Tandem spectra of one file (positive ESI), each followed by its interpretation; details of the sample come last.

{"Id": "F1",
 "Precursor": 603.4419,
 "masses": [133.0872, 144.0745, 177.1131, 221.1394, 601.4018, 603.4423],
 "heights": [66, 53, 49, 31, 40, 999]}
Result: Ion C31H64NaO9+, likely [M+Na]+ of C31H64O9; structure open. This scan alone may not settle the call. (p = 0.77). Retention time: 599 s.
Candidates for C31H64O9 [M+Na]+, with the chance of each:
CCCCCCCCCCCCCOCCOCCOCCOCCOCCOCCOCCOCCOCC: 0.12
CCCCCCCCCCCCCCCOCCOCCOCCOCCOCCOCCOCCOCCO: 0.04
CCCCCCCCCCCCOCC(C)OCC(C)OCC(C)OCCOCCOCCOCCOCCO: 0.03
something else: 0.81

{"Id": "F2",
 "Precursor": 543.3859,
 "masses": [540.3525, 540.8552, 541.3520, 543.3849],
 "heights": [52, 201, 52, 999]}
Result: Composition C28H56NaO8+; not identified further. Another ion of the same compound would help confirm this. Retention time: 604 s.

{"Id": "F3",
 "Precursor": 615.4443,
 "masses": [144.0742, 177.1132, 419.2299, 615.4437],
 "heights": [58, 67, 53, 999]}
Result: Tentatively CCCCCCCCCCCCCCCCCC(=O)OCCOCCOCCOCCOCCOCCOCCO or a related isomer (C32H64O9, [M+Na]+). Class: Fatty Acyls. Another ion of the same compound would help confirm this. (p = 0.52). Retention time: 650 s.
Peak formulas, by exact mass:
615.4437: C32H64NaO9+ precursor
419.2299: C18H36NaO9+ (C14H28 lost)

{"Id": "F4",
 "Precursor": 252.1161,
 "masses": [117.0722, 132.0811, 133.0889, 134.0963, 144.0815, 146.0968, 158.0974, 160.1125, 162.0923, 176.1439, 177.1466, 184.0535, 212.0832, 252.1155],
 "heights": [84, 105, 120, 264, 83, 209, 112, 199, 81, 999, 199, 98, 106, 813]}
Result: Low-mass fragments fit 160.1125 C11H14N+. Candidate ion formulas, none certain: C12H18N3OS+ (87% of fragment height). Retention time: 854 s.

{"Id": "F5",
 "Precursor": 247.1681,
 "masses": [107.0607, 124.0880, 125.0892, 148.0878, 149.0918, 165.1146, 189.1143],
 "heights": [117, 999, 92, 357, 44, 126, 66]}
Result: Ion formula probably C12H19N6+. (p = 0.74). Retention time: 855 s.
Peak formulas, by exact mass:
189.1143: C10H13N4+ (C2H6N2 lost)
165.1146: C8H13N4+ (C4H6N2 lost)
148.0878: C8H10N3+ (C4H9N3 lost)
124.0880: C6H10N3+ (C6H9N3 lost)
107.0607: C6H7N2+ (C6H12N4 lost)

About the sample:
Source given for the study: Homo sapiens
Instrument: maXis
This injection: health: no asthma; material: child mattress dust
Project: Mattress Dust
